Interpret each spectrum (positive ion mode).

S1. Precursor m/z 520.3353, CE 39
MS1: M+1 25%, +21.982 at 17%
- 104.106:66 (C5H14NO+)
- 105.109:5
- 113.106:4
- 124.998:17 (C2H6O4P+)
- 143.079:2
- 146.979:8
- 166.061:6 (C5H13NO3P+)
- 184.072:100 (C5H15NO4P+)
- 185.075:7
- 459.245:3
Assignment: Likely formula C26H50NO7P ([M+H]+, ion C26H51NO7P+). Estimated probability 0.96. Eluted at 4.6 min.

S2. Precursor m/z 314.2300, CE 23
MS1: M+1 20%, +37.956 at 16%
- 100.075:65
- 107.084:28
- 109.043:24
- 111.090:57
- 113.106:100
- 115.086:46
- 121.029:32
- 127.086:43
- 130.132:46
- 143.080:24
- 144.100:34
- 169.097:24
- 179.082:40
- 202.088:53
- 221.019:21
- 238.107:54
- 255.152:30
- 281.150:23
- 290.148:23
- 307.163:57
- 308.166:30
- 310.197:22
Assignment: Ion formula probably C17H32NO4+. The call may need more than this one scan. Some main peaks are unassigned, so the spectrum may be mixed. Eluted at 4.6 min.

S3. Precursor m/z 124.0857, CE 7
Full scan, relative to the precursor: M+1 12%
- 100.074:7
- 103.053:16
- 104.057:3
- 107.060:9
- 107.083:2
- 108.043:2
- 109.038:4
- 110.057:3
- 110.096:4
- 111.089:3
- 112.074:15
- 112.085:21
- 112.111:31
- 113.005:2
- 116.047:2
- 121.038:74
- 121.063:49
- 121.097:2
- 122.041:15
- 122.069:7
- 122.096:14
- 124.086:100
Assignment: Neutral losses: NH3 to 107.060. Low-mass fragments fit 107.060 C6H7N2+. Eluted at 4.6 min.

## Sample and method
Organism or sample type: Homo sapiens
MS platform: Agilent 6550 QTOF
Method: HILIC positive mode
Clinical group: unexplained infertility
Material: follicular fluid
Sample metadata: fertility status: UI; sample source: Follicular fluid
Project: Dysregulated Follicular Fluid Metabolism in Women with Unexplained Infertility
